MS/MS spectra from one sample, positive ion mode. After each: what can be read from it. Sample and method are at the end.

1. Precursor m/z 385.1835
124.087 408
295.152 711
311.147 570
313.162 359
323.147 337
327.141 478
329.157 597
341.157 372
351.178 397
367.173 662 C17H28NaO7+
369.188 634
381.188 406
383.169 529
385.183 999 C17H30NaO8+ precursor
Assignment: Tentative composition C17H30NaO8+. Estimated probability 0.53. It comes off at 695 s.

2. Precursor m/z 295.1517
123.041 180
179.068 999
180.072 125
195.100 175
221.115 60 C11H18NaO3+
235.093 257 C11H16NaO4+
235.130 216
236.133 76
237.108 864
238.115 72
239.120 60
293.135 209
293.169 70
295.152 188
Assignment: Tentative composition C14H24NaO5+. Estimated probability 0.80. It comes off at 696 s.
Possible structures for C14H24O5 [M+Na]+ (probability): 1,2-bis[(4S)-2,2-dimethyl-1,3-dioxolan-4-yl]but-3-en-2-ol, C=CC(O)(CC1COC(C)(C)O1)C1COC(C)(C)O1 0.16; other 0.84

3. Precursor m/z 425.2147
123.042 746
179.068 379
179.103 254 C9H16NaO2+
181.084 506
193.084 327
195.099 409
209.079 340
223.093 321
235.128 395
237.109 999
255.120 291
295.150 427
423.198 308
425.214 444 C20H34NaO8+ precursor
Assignment: Likely formula C20H34O8 ([M+Na]+, ion C20H34NaO8+). Estimated probability 0.89. It comes off at 697 s.

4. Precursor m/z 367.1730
121.063 476
123.042 539
137.057 290
179.068 586
179.103 306 C9H16NaO2+
181.084 455
183.063 284
195.100 294
197.079 247
209.080 256
223.094 420
237.110 999
365.192 263
367.173 297 C17H28NaO7+ precursor
Assignment: Likely formula C17H28O7 ([M+Na]+, ion C17H28NaO7+). A better scan would help confirm this. Estimated probability 0.79. It comes off at 698 s.

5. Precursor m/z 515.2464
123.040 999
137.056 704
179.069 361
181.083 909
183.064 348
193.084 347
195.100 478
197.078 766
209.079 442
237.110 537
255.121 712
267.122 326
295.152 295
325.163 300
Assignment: Tentative composition C21H35N6O9+. This spectrum alone may not be enough to confirm it. Estimated probability 0.60. It comes off at 700 s.

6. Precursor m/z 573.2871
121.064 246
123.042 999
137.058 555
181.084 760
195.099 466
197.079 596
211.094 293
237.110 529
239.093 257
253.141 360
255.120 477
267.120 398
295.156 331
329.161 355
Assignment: Tentative formulas, best first: C26H46NaO12+ 0.11. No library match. It comes off at 701 s.

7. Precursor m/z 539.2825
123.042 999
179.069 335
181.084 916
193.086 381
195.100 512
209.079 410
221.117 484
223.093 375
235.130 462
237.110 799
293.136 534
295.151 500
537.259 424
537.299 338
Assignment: Tentative formulas, best first: C26H44NaO10+ 0.13. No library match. It comes off at 702 s.

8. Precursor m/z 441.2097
121.064 347
123.042 999
137.057 448
179.069 360
181.083 509
195.099 336
197.079 313
209.078 423
237.111 833
237.146 328 C12H22NaO3+
251.125 385 C12H20NaO4+
255.120 523
311.148 318
439.227 311
Assignment: Likely formula C20H34O9 ([M+Na]+, ion C20H34NaO9+). A better scan would help confirm this. Estimated probability 0.81. It comes off at 705 s.

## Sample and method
Instrument: maXis
Run type: blank
Method: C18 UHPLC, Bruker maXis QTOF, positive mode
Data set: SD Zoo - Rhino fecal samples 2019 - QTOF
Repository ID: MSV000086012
